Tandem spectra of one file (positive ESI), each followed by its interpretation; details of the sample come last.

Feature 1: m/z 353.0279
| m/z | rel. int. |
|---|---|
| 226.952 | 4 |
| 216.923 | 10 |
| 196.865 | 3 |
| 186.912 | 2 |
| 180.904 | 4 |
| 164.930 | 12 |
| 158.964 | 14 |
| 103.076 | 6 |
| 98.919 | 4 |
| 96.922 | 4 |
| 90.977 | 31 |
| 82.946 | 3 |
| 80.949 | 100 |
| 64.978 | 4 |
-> Likely inorganic or metal-containing ion. Confidence 0.65. RT = 0.7 min

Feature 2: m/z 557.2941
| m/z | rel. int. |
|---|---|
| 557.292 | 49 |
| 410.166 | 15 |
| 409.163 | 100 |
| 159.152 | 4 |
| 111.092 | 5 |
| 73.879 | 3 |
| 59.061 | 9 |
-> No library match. Formula: undetermined. Small ions: 111.092 C6H11N2+, 59.061 C2H7N2+. RT = 0.9 min

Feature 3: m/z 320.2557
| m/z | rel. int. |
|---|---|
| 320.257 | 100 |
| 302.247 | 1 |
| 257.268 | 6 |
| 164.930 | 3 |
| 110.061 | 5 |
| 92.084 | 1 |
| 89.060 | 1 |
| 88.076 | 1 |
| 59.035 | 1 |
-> Best ion formula, uncertain: C18H35NNaO2+. Another ion of the same compound would help confirm this. RT = 1.2 min

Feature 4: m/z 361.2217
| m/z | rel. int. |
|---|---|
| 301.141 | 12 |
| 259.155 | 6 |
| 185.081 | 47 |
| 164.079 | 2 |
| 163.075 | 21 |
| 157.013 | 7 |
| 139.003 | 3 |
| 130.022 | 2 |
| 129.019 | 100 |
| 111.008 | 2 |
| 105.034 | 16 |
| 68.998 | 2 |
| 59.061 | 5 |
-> [M+H]+ of C18H32O7; probably Tributyl citrate, CCCCOC(=O)CC(O)(CC(=O)OCCCC)C(=O)OCCCC or a near isomer. Confidence 0.87. RT = 1.3 min.
Peak formulas, by exact mass: 105.034: C7H5O+; 129.019: C5H5O4+; 157.013: C6H5O5+; 163.075: C10H11O2+; 185.081: C9H13O4+; 259.155: C13H23O5+
Ranked candidates for C18H32O7 [M+H]+: Tributyl citrate, CCCCOC(=O)CC(O)(CC(=O)OCCCC)C(=O)OCCCC 0.39; tris(2-methylpropyl) 2-hydroxypropane-1,2,3-tricarboxylate, CC(C)COC(=O)CC(O)(CC(=O)OCC(C)C)C(=O)OCC(C)C 0.05; none of these 0.56

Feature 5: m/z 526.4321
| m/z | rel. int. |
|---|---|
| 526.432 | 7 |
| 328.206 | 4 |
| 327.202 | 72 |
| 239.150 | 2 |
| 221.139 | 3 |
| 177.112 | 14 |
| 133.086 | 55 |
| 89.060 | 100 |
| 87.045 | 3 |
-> Ion C27H60NO8+, likely [M+NH4]+ of C27H56O8; structure open. Likely class: Organooxygen compounds. Confidence 0.88. RT = 1.9 min

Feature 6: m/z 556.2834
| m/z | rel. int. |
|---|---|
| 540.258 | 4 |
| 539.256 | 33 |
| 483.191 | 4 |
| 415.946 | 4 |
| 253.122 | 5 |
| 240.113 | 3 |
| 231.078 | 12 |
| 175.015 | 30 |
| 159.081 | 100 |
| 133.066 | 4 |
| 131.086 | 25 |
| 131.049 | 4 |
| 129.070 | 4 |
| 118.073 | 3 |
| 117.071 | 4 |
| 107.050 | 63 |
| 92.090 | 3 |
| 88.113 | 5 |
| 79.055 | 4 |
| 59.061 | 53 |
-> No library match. Formula candidates: C33H38N3O5+ (score 0.10, explains 84%). Small ions: 131.086 C10H11+, 107.050 C7H7O+, 88.113 C5H14N+, 59.061 C2H7N2+. RT = 2.2 min

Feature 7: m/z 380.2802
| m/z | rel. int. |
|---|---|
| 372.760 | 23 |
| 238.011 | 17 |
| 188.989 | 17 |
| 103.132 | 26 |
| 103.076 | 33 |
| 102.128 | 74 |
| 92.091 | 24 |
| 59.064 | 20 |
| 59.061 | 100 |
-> Best ion formula, uncertain: C22H38NO4+. Much of the strong signal is not assigned to this ion. RT = 5.2 min

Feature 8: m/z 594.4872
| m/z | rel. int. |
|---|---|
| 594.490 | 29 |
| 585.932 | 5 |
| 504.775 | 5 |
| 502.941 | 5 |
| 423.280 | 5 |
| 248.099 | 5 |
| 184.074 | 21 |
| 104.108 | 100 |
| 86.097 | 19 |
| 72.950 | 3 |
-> Ion C32H69NO6P+, likely [M+H]+ of C32H68NO6P; structure open. Likely class: Glycerophospholipids. Confidence 0.89. RT = 6.4 min.
Peak formulas, by exact mass: 86.097: C5H12N+; 104.108: C5H14NO+; 184.074: C5H15NO4P+; 594.490: C32H69NO6P+ (precursor)

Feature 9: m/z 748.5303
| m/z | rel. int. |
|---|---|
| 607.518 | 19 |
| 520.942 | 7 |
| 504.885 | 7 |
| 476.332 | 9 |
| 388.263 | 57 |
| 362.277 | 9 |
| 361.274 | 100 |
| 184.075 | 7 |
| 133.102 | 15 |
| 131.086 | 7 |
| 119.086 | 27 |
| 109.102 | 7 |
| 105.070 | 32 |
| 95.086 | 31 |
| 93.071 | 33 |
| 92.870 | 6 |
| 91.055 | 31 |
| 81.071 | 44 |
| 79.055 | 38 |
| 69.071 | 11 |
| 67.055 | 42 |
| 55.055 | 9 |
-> Best ion formula, uncertain: C43H75NO7P+. Likely class: Glycerophospholipids. Confidence 0.80. RT = 7.7 min.
Peak formulas, by exact mass: 55.055: C4H7+; 67.055: C5H7+; 69.071: C5H9+; 79.055: C6H7+; 81.071: C6H9+; 91.055: C7H7+; 93.071: C7H9+; 95.086: C7H11+; 105.070: C8H9+; 109.102: C8H13+; 119.086: C9H11+; 131.086: C10H11+; 133.102: C10H13+; 388.263: C20H39NO4P+; 476.332: C28H47NO3P+

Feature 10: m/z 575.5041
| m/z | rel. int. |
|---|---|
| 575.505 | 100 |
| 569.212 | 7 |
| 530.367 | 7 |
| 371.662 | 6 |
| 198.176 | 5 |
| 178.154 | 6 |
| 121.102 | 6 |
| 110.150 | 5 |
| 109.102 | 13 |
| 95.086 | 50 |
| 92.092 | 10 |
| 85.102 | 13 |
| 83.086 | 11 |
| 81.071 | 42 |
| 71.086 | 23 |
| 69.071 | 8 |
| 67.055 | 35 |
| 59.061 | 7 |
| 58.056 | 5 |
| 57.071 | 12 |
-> Best ion formula, uncertain: C37H67O4+. The call may need more than this one scan. Confidence 0.60. RT = 10.7 min.
Peak formulas, by exact mass: 57.071: C4H9+; 67.055: C5H7+; 69.071: C5H9+; 71.086: C5H11+; 81.071: C6H9+; 83.086: C6H11+; 85.102: C6H13+; 95.086: C7H11+; 109.102: C8H13+; 121.102: C9H13+; 575.505: C37H67O4+ (precursor)

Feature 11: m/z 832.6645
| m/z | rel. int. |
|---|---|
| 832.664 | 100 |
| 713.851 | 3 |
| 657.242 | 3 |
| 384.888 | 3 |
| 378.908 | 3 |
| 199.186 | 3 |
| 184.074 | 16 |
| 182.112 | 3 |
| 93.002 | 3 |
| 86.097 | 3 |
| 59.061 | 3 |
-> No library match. Formula: undetermined. Small ions: 86.097 C5H12N+, 59.061 C2H7N2+. RT = 11.3 min

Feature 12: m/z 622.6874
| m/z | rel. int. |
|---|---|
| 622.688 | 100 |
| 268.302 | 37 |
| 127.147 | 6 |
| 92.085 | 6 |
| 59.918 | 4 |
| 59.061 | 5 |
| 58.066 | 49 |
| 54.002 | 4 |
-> Best ion formula, uncertain: C42H88NO+. Confidence 0.74. RT = 12.1 min.
Peak formulas, by exact mass: 58.066: C3H8N+; 268.302: C18H38N+; 622.688: C42H88NO+ (precursor)

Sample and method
Organism or sample type: Homo sapiens
Sample: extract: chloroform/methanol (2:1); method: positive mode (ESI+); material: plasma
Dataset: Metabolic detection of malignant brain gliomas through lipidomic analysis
